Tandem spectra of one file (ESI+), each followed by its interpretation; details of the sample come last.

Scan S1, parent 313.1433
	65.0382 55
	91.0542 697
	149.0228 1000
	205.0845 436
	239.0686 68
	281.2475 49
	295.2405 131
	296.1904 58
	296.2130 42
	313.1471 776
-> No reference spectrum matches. Tentative formulas, best first: C19H21O4+ (56% of fragment height). Top candidate: [M+H]+ of C19H20O4. If C19H21O4+: main product ions: 239.0686 C15H11O3+, 205.0845 C12H13O3+, 149.0228 C8H5O3+, 91.0542 C7H7+, 65.0382 C5H5+. RT = 193 s

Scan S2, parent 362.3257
	253.2519 219 <C17H33O+ (C3H11NO3 lost)>
	271.2630 54 <C17H35O2+ (C3H9NO2 lost)>
	327.2894 1000 <C20H39O3+ (H2O + NH3 lost)>
	345.2995 680 <C20H41O4+ (NH3 lost)>
	362.3266 172 <precursor>
-> Probably MG 17:0, C20H40O4, as [M+NH4]+. RT = 197 s

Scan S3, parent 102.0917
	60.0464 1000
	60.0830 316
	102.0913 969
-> Ion formula probably C5H12NO+. RT = 201 s

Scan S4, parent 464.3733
	74.0974 458 <C4H12N+>
	149.0354 25
	171.1369 43 <C10H19O2+>
	177.0906 19 <C11H13O2+>
	181.0265 19
	184.0758 19 <C12H10NO+>
	186.2171 19
	343.0188 26
	369.2966 27
	391.2756 21
	391.2959 21
	423.2472 29
	423.3274 75
	429.0950 70
	434.2180 29
	446.3633 77 <C28H48NO3+ (H2O lost)>
	464.3758 1000 <precursor>
-> Ion formula probably C28H50NO4+. This scan alone may not settle the call. RT = 205 s

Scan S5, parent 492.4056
	102.1275 1000 <C6H16N+>
	391.2778 66
	475.2943 91
	492.4024 798 <precursor>
-> Ion formula probably C30H54NO4+. This scan alone may not settle the call. RT = 205 s

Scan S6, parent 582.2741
	279.1261 44 <C12H25O3P2+>
	453.1199 82 <C21H27O7P2+ (C8H19N lost)>
	509.1873 268 <C25H35O7P2+ (C4H11N lost)>
	565.2509 1000 <C29H43O7P2+ (NH3 lost)>
	582.2775 372 <precursor>
-> Ion formula probably C29H46NO7P2+. RT = 210 s

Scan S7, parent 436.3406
	71.0870 13
	88.1116 15
	149.0225 240 <C8H5O3+>
	167.0341 49 <C8H7O4+>
	217.0525 18
	261.0423 19
	261.1466 14
	279.1601 31 <C16H23O4+ (C10H23N lost)>
	377.1233 100
	383.3260 25
	391.2860 321 <C24H39O4+ (C2H7N lost)>
	395.1046 21
	395.3025 18
	401.3408 25
	419.3101 29
	419.3685 122
	436.3431 1000 <precursor>
-> Ion formula probably C26H46NO4+. This scan alone may not settle the call. RT = 212 s

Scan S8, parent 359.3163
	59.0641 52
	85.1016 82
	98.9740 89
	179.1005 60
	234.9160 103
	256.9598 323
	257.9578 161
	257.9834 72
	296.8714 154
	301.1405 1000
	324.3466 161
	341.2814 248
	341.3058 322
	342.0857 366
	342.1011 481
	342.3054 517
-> Ion formula probably C21H43O4+. RT = 214 s

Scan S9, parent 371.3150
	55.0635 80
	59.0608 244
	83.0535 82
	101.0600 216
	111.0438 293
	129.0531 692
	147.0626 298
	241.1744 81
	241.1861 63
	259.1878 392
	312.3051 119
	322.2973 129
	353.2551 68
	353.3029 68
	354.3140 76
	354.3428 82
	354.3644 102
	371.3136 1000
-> Ion formula probably C22H43O4+. This scan alone may not settle the call. RT = 214 s

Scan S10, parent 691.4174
	301.1399 341 <C16H22NaO4+>
	413.2661 1000
	691.4149 446 <precursor>
-> Ion formula probably C40H60NaO8+. RT = 215 s

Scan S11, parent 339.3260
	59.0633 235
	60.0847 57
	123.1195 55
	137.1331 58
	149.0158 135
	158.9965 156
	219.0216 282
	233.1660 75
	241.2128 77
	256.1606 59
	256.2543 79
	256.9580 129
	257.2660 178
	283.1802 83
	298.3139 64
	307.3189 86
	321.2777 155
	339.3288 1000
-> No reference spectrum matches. No confident formula. Low-mass fragments fit 137.1331 C10H17+. RT = 216 s

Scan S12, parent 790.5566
	184.0723 103 <C5H15NO4P+>
	605.5456 18
	649.5261 10
	772.5475 133 <C42H79NO9P+ (H2O lost)>
	790.5591 1000 <precursor>
-> Ion formula probably C42H81NO10P+. Likely class: Glycerophospholipids. RT = 218 s

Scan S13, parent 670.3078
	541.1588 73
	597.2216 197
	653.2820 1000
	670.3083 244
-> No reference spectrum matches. No confident formula. Neutral losses: NH3 to 653.2820. RT = 223 s

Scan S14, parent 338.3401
	59.0626 104
	60.0659 13
	60.0825 22
	83.0874 13
	97.1004 15 <C7H13+>
	121.1024 10
	135.1146 15
	139.1111 13 <C9H15O+ (C13H29N lost)>
	142.1227 10 <C8H16NO+ (C14H28 lost)>
	149.1322 11 <C11H17+ (C11H27NO lost)>
	163.1497 10
	205.1926 10
	251.2331 12
	254.2544 11
	256.2634 33 <C16H34NO+ (C6H10 lost)>
	303.3029 61 <C22H39+ (H2O + NH3 lost)>
	321.3156 95 <C22H41O+ (NH3 lost)>
	338.3419 1000 <precursor>
-> Ion formula C22H44NO+; adduct and structure open. Likely class: Fatty Acyls. RT = 240 s

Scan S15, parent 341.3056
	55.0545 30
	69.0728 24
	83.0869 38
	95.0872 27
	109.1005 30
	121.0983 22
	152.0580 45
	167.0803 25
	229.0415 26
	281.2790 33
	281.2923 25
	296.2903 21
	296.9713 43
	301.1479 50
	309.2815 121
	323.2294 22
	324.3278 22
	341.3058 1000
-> Ion formula probably C21H41O3+. RT = 245 s

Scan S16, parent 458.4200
	88.0752 54 <C4H10NO+>
	88.1128 1000 <C5H14N+>
	398.3103 63
	405.3782 80
	409.3635 47
	441.3252 145
	441.3918 55 <C27H53O4+ (NH3 lost)>
	458.4218 1000 <precursor>
-> Ion formula probably C27H56NO4+. This scan alone may not settle the call. RT = 248 s

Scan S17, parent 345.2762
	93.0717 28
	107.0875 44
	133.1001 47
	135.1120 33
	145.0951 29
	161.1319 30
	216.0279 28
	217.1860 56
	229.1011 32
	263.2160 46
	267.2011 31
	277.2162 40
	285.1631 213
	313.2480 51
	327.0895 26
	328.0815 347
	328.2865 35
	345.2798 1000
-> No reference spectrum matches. No confident formula. Neutral losses: CH4O to 313.2480. Low-mass fragments fit 161.1319 C12H17+, 135.1120 C5H15N2O2+. RT = 250 s

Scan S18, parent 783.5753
	184.0747 45
	393.2967 1000 <C22H42NaO4+>
	413.2676 447
	765.5182 51
	783.5691 984 <precursor>
-> Ion C46H80NaO8+, likely [M+Na]+ of C46H80O8; structure open. RT = 251 s

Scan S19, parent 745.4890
	163.1107 34 <C11H15O+>
	219.1738 755 <C15H23O+>
	728.4639 140 <C44H62N3O6+ (NH3 lost)>
	745.4916 1000 <precursor>
-> Tentatively CC(C)(C)c1cc(Cn2c(=O)n(Cc3cc(C(C)(C)C)c(O)c(C(C)(C)C)c3)c(=O)n(Cc3cc(C(C)(C)C)c(O)c(C(C)(C)C)c3)c2=O)ccc1O (C44H61N3O6, [M+NH4]+). Likely class: Benzene and substituted derivatives. RT = 254 s.
Possible structures for C44H61N3O6 [M+NH4]+ (probability): CC(C)(C)c1cc(Cn2c(=O)n(Cc3cc(C(C)(C)C)c(O)c(C(C)(C)C)c3)c(=O)n(Cc3cc(C(C)(C)C)c(O)c(C(C)(C)C)c3)c2=O)ccc1O (0.67); none of these (0.33)

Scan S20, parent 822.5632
	184.0727 118 <C5H15NO4P+>
	804.5545 272 <C46H79NO8P+ (H2O lost)>
	822.5630 1000 <precursor>
-> Ion formula probably C46H81NO9P+. Likely class: Glycerophospholipids. RT = 257 s

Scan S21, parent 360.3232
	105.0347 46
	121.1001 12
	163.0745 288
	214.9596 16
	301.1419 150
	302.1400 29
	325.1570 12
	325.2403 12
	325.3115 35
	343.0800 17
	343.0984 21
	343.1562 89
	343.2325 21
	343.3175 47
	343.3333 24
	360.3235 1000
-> Ion formula C22H43NNaO+; adduct and structure open. This ion alone may not settle the call. RT = 258 s

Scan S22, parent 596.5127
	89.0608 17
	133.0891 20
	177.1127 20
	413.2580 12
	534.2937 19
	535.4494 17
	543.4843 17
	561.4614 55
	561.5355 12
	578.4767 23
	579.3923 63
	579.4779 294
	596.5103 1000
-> Ion formula probably C32H70NO8+. This scan alone may not settle the call. RT = 258 s

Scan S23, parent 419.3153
	57.0719 28
	71.0867 86
	85.1017 61 <C6H13+>
	127.1483 96 <C9H19+>
	149.0223 442 <C8H5O3+>
	167.0338 55 <C8H7O4+>
	275.1630 104 <C17H23O3+ (C9H20O lost)>
	293.1734 111 <C17H25O4+ (C9H18 lost)>
	419.3166 1000 <precursor>
-> [M+H]+ of C26H42O4; probably Diisononyl phthalate, CC(C)CCCCCCOC(=O)c1ccccc1C(=O)OCCCCCCC(C)C or a near isomer. Likely class: Benzene and substituted derivatives. RT = 263 s.
Possible structures for C26H42O4 [M+H]+ (probability): Diisononyl phthalate, CC(C)CCCCCCOC(=O)c1ccccc1C(=O)OCCCCCCC(C)C (0.76); Bis(3,5,5-trimethylhexyl) phthalate, CC(CCOC(=O)c1ccccc1C(=O)OCCC(C)CC(C)(C)C)CC(C)(C)C (0.08); none of these (0.16)

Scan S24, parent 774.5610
	184.0725 131 <C5H15NO4P+>
	756.5517 516 <C42H79NO8P+ (H2O lost)>
	774.5598 1000 <precursor>
-> Probably PC 34:2;O, C42H80NO9P, as [M+H]+. RT = 267 s

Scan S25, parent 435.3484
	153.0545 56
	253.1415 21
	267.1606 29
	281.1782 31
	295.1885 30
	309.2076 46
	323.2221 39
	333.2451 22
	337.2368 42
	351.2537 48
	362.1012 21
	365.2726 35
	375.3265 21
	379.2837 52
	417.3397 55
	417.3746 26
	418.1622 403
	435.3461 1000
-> Ion C27H47O4+, likely [M+H]+ of C27H46O4; structure open. RT = 271 s

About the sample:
Organism or sample type: Mus musculus
Genotype: mdx/mTR mutant
Method: positive mode
Material: tibialis anterior skeletal muscle
Health: muscular dystrophy model
Data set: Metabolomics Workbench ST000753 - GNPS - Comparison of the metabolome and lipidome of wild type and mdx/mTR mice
